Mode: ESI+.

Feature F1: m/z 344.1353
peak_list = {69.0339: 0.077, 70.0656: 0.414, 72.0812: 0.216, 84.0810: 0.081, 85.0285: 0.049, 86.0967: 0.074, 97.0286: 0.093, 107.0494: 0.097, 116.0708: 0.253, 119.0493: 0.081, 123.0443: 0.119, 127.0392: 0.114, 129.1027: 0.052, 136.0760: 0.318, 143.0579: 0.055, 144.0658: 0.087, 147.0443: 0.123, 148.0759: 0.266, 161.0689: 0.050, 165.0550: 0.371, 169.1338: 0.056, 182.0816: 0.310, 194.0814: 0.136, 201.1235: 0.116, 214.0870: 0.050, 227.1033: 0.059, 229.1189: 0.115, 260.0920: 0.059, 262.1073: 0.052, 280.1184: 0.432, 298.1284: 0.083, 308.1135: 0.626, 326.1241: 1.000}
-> Likely N-Fructosyl tyrosine, O=C(O)C(Cc1ccc(O)cc1)NCC1(O)OC(CO)C(O)C1O or a close isomer (C15H21NO8, [M+H]+). Likely class: Carboxylic acids and derivatives. Estimated probability 0.87. RT 54 s.
Fragment ions: 69.0339: C4H5O+; 70.0656: C4H8N+; 72.0812: C4H10N+; 84.0810: C5H10N+; 85.0285: C4H5O2+; 86.0967: C5H12N+; 97.0286: C5H5O2+; 107.0494: C7H7O+; 116.0708: C5H10NO2+; 119.0493: C8H7O+; 123.0443: C7H7O2+; 127.0392: C6H7O3+; 136.0760: C8H10NO+; 144.0658: C6H10NO3+; 147.0443: C9H7O2+; 148.0759: C9H10NO+; 165.0550: C9H9O3+; 182.0816: C9H12NO3+; 194.0814: C10H12NO3+; 214.0870: C13H12NO2+; 260.0920: C14H14NO4+ loss of CH8O4; 262.1073: C14H16NO4+ loss of CH6O4; 280.1184: C14H18NO5+ loss of CH2O2 + H2O; 298.1284: C14H20NO6+ loss of CH2O2; 308.1135: C15H18NO6+ loss of 2 H2O; 326.1241: C15H20NO7+ loss of H2O
Ranked candidates for C15H21NO8 [M+H]+: 0.27 N-Fructosyl tyrosine, O=C(O)C(Cc1ccc(O)cc1)NCC1(O)OC(CO)C(O)C1O; 0.15 N-(1-deoxy-fructopyranos-1-yl)-tyrosine betaine, O=C(O)C(Cc1ccc(O)cc1)NCC1(O)OCC(O)C(O)C1O; 0.03 O=C(O)C(Cc1ccc(O)cc1)NCC(=O)C(O)C(O)C(O)CO; 0.55 something else

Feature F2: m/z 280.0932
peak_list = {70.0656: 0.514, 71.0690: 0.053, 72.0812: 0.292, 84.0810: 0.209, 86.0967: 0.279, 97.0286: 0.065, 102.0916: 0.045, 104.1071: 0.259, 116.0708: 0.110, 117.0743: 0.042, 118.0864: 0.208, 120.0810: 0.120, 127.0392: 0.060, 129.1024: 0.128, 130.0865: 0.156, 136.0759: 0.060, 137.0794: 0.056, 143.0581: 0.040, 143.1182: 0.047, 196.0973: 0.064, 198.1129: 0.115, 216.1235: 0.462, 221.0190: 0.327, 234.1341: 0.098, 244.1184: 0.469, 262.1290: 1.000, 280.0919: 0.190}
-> Ion formula C8H20NNaO6P+; adduct and structure open. Likely class: Glycerophospholipids. A better scan would help confirm this. Estimated probability 0.95. RT 39 s.
Fragment ions: 70.0656: C4H8N+; 72.0812: C4H10N+; 84.0810: C5H10N+; 86.0967: C5H12N+; 97.0286: C5H5O2+; 102.0916: C5H12NO+; 104.1071: C5H14NO+; 116.0708: C5H10NO2+; 118.0864: C5H12NO2+; 120.0810: C8H10N+; 127.0392: C6H7O3+; 130.0865: C6H12NO2+; 136.0759: C8H10NO+; 221.0190: C5H11NaO6P+ loss of C3H9N; 280.0919: precursor

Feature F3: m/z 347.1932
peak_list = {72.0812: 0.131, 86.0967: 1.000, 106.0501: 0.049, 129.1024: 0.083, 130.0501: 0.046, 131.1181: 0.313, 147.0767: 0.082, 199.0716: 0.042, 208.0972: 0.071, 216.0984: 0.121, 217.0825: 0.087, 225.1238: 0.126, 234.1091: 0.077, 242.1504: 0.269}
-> [M+H]+ of C14H26N4O6; a weak lead is Ile-Gln-Ser, CCC(C)C(N)C(=O)NC(CCC(N)=O)C(=O)NC(CO)C(=O)O or something close to it. Likely class: Polypeptides. Estimated probability 0.51. RT 51 s.
Fragment ions: 72.0812: C4H10N+; 86.0967: C5H12N+; 106.0501: C3H8NO3+; 129.1024: C6H13N2O+; 130.0501: C5H8NO3+; 131.1181: C6H15N2O+; 147.0767: C5H11N2O3+; 199.0716: C8H11N2O4+; 208.0972: C11H14NO3+; 216.0984: C8H14N3O4+; 217.0825: C8H13N2O5+; 225.1238: C11H17N2O3+; 234.1091: C8H16N3O5+; 242.1504: C11H20N3O3+
Ranked candidates for C14H26N4O6 [M+H]+: 0.20 Ile-Gln-Ser, CCC(C)C(N)C(=O)NC(CCC(N)=O)C(=O)NC(CO)C(=O)O; 0.12 Leu-Gln-Ser, CC(C)CC(N)C(=O)NC(CCC(N)=O)C(=O)NC(CO)C(=O)O; 0.68 something else

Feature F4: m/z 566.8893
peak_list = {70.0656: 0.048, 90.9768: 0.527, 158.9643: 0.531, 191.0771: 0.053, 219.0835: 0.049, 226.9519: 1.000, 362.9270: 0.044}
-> Reads as inorganic or metal-containing ion. Estimated probability 0.80. RT 38 s.

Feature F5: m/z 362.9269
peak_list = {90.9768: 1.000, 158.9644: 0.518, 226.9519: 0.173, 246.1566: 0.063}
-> Reads as inorganic or metal-containing ion. Estimated probability 0.80. RT 37 s.

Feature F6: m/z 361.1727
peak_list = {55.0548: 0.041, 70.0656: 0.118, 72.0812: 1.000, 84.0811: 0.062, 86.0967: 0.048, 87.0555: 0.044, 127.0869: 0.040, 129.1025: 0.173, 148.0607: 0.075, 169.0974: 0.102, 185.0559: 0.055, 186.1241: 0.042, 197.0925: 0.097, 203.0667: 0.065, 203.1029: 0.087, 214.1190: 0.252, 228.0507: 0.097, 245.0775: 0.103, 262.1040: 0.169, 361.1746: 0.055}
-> [M+H]+ of C14H24N4O7; a weak lead is Val-Asn-Glu, CC(C)C(N)C(=O)NC(CC(N)=O)C(=O)NC(CCC(=O)O)C(=O)O or something close to it. Estimated probability 0.61. RT 50 s.
Fragment ions: 55.0548: C4H7+; 70.0656: C4H8N+; 72.0812: C4H10N+; 84.0811: C5H10N+; 86.0967: C5H12N+; 87.0555: C3H7N2O+; 127.0869: C6H11N2O+; 129.1025: C6H13N2O+; 148.0607: C5H10NO4+; 169.0974: C8H13N2O2+; 185.0559: C7H9N2O4+; 186.1241: C8H16N3O2+; 197.0925: C9H13N2O3+; 203.0667: C7H11N2O5+; 203.1029: C8H15N2O4+; 214.1190: C9H16N3O3+; 228.0507: C9H10NO6+; 245.0775: C9H13N2O6+; 262.1040: C9H16N3O6+ loss of C5H9NO; 361.1746: precursor
Ranked candidates for C14H24N4O7 [M+H]+: 0.61 Val-Asn-Glu, CC(C)C(N)C(=O)NC(CC(N)=O)C(=O)NC(CCC(=O)O)C(=O)O; 0.39 something else

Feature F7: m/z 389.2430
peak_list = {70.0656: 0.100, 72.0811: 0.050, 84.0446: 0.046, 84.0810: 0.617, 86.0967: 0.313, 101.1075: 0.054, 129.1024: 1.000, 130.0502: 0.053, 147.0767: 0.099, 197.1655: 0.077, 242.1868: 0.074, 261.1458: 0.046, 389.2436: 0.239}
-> Small ions: 147.0767 C5H11N2O3+, 130.0502 C5H8NO3+, 129.1024 C6H13N2O+, 101.1075 C5H13N2+, 86.0967 C5H12N+, 84.0810 C5H10N+, 70.0656 C4H8N+. Formula candidates: C22H33N2O4+, score 0.44. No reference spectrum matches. RT 41 s.

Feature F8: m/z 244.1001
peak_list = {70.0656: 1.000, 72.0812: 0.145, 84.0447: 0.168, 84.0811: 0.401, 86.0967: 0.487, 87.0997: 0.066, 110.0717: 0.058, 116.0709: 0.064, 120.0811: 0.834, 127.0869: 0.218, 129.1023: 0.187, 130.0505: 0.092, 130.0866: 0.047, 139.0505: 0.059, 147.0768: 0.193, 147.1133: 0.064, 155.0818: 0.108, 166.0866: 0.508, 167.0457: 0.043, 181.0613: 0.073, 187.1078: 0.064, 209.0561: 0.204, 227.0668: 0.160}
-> Small ions: 147.0768 C5H11N2O3+, 130.0505 C5H8NO3+, 120.0811 C8H10N+, 116.0709 C5H10NO2+, 86.0967 C5H12N+, 84.0811 C5H10N+, 84.0447 C4H6NO+, 72.0812 C4H10N+, 70.0656 C4H8N+. Formula candidates: C11H18NO3S+, score 0.28. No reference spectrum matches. RT 50 s.

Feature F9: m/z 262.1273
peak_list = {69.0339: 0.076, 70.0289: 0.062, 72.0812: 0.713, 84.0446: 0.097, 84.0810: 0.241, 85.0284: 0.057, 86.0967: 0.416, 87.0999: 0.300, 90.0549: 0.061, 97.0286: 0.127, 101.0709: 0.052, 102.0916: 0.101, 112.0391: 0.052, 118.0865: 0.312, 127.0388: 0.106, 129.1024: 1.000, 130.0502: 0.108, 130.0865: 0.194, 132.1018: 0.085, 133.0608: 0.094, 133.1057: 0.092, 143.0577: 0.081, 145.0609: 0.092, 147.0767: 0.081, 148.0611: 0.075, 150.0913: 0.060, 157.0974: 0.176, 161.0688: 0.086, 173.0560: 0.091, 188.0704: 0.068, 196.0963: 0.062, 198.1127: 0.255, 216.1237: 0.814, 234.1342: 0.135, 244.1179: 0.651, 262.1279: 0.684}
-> Small ions: 157.0974 C7H13N2O2+, 130.0865 C6H12NO2+, 130.0502 C5H8NO3+, 129.1024 C6H13N2O+, 118.0865 C5H12NO2+, 112.0391 C5H6NO2+, 102.0916 C5H12NO+, 101.0709 C4H9N2O+, 97.0286 C5H5O2+, 90.0549 C3H8NO2+, 86.0967 C5H12N+, 85.0284 C4H5O2+, 84.0810 C5H10N+, 84.0446 C4H6NO+, 72.0812 C4H10N+, 70.0289 C3H4NO+, 69.0339 C4H5O+. No confident formula. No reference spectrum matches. RT 44 s.

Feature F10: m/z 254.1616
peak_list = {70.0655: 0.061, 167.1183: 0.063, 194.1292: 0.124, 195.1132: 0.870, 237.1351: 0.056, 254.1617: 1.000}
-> [M+H]+ of C11H19N5O2; a weak lead is Verpacamide A, NC(N)=NCCCC1NC(=O)C2CCCN2C1=O or something close to it. Likely class: Carboxylic acids and derivatives. Estimated probability 0.60. RT 56 s.
Fragment ions: 70.0655: C4H8N+; 167.1183: C9H15N2O+ loss of C2H5N3O; 194.1292: C10H16N3O+ loss of CH4N2O; 195.1132: C10H15N2O2+ loss of CH5N3; 237.1351: C11H17N4O2+ loss of NH3; 254.1617: precursor
Ranked candidates for C11H19N5O2 [M+H]+: 0.60 Verpacamide A, NC(N)=NCCCC1NC(=O)C2CCCN2C1=O; 0.40 something else

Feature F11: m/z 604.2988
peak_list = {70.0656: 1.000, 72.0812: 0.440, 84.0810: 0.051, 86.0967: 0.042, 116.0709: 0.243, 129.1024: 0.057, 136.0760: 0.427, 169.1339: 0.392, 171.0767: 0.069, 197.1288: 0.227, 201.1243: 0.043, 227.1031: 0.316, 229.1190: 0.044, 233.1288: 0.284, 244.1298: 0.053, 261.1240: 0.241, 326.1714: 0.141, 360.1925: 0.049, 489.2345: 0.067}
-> Likely beta-casochemotide-1, CC(C)C(NC(=O)C1CCCN1C(=O)C(N)Cc1ccc(O)cc1)C(=O)NC(CCC(=O)O)C(=O)N1CCCC1C(=O)O or a close isomer (C29H41N5O9, [M+H]+). Likely class: Polypeptides. Estimated probability 0.76. RT 40 s.
Fragment ions: 70.0656: C4H8N+; 72.0812: C4H10N+; 84.0810: C5H10N+; 86.0967: C5H12N+; 116.0709: C5H10NO2+; 129.1024: C6H13N2O+; 136.0760: C8H10NO+; 169.1339: C9H17N2O+; 171.0767: C7H11N2O3+; 197.1288: C10H17N2O2+; 201.1243: C9H17N2O3+; 227.1031: C10H15N2O4+; 229.1190: C10H17N2O4+; 233.1288: C13H17N2O2+; 244.1298: C10H18N3O4+; 261.1240: C14H17N2O3+; 326.1714: C15H24N3O5+; 360.1925: C19H26N3O4+; 489.2345: C24H33N4O7+
Ranked candidates for C29H41N5O9 [M+H]+: 0.76 beta-casochemotide-1, CC(C)C(NC(=O)C1CCCN1C(=O)C(N)Cc1ccc(O)cc1)C(=O)NC(CCC(=O)O)C(=O)N1CCCC1C(=O)O; 0.24 something else

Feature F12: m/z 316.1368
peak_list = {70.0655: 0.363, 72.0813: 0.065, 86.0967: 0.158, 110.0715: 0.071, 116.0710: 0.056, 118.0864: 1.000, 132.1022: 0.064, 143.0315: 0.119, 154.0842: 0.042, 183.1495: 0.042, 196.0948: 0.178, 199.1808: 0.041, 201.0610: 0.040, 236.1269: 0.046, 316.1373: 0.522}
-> Likely CC(C)CC(NC(C=O)C(O)C(O)C(O)CO)C(=O)O or a close isomer (C12H23NO7, [M+Na]+). A better scan would help confirm this. Estimated probability 0.74. RT 44 s.
Fragment ions: 70.0655: C4H8N+; 72.0813: C4H10N+; 86.0967: C5H12N+; 116.0710: C5H10NO2+; 118.0864: C5H12NO2+; 132.1022: C6H14NO2+; 143.0315: C4H8NaO4+; 154.0842: C6H13NNaO2+; 196.0948: C8H15NNaO3+; 236.1269: C11H19NNaO3+ loss of CH4O4; 316.1373: precursor
Ranked candidates for C12H23NO7 [M+Na]+: 0.14 CC(C)CC(NC(C=O)C(O)C(O)C(O)CO)C(=O)O; 0.86 something else

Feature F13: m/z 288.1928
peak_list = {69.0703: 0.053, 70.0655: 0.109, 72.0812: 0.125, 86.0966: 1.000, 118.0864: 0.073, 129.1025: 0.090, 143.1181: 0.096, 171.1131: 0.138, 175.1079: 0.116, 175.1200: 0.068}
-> [M+H]+ of C13H25N3O4; a weak lead is Ile-Gly-Val, CCC(C)C(N)C(=O)NCC(=O)NC(C(=O)O)C(C)C or something close to it. Likely class: Polypeptides. Estimated probability 0.56. RT 43 s.
Fragment ions: 69.0703: C5H9+; 70.0655: C4H8N+; 72.0812: C4H10N+; 86.0966: C5H12N+; 118.0864: C5H12NO2+; 129.1025: C6H13N2O+; 143.1181: C7H15N2O+; 171.1131: C8H15N2O2+; 175.1079: C7H15N2O3+
Ranked candidates for C13H25N3O4 [M+H]+: 0.56 Ile-Gly-Val, CCC(C)C(N)C(=O)NCC(=O)NC(C(=O)O)C(C)C; 0.06 Leu-Gly-Val, CC(C)CC(N)C(=O)NCC(=O)NC(C(=O)O)C(C)C; 0.38 something else

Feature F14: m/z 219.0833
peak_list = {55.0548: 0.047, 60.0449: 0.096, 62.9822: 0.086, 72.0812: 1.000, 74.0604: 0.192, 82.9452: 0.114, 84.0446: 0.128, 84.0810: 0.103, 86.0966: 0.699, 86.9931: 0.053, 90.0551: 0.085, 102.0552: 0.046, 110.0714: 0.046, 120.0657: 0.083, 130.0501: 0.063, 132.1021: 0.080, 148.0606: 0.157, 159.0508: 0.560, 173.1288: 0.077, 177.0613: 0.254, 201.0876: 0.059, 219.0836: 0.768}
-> No confident formula. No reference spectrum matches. RT 38 s.

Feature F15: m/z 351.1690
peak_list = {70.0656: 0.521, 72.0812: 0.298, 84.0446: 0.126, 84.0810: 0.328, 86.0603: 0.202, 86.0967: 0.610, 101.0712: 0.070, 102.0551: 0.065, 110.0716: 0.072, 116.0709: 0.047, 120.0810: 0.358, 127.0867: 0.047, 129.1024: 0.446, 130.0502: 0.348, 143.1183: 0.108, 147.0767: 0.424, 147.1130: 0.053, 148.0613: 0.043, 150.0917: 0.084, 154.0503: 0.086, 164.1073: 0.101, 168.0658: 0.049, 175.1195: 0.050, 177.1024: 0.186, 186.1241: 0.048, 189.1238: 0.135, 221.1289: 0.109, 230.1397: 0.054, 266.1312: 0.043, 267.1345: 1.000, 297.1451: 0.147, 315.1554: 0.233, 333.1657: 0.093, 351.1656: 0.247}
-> Small ions: 164.1073 C10H14NO+, 154.0503 C7H8NO3+, 150.0917 C9H12NO+, 147.1130 C6H15N2O2+, 147.0767 C5H11N2O3+, 143.1183 C7H15N2O+, 130.0502 C5H8NO3+, 129.1024 C6H13N2O+, 120.0810 C8H10N+, 110.0716 C5H8N3+, 102.0551 C4H8NO2+, 101.0712 C4H9N2O+, 86.0967 C5H12N+, 86.0603 C4H8NO+, 84.0810 C5H10N+, 84.0446 C4H6NO+, 72.0812 C4H10N+, 70.0656 C4H8N+. No confident formula. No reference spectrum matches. RT 39 s.

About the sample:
Acquired on: Q Exactive
Study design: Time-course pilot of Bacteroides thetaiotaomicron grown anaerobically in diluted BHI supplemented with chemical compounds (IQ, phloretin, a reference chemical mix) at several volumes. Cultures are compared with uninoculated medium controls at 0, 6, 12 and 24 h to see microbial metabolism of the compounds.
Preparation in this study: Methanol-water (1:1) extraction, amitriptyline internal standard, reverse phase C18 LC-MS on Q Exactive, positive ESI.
Medium: diluted BHI
Time: 24 h
Run type: medium control
Treatment: IQ
Extract: methanol-water (1:1)
Setting: anaerobic
Method: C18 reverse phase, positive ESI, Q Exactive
Dataset: Bacteroides thetaiotaomicron
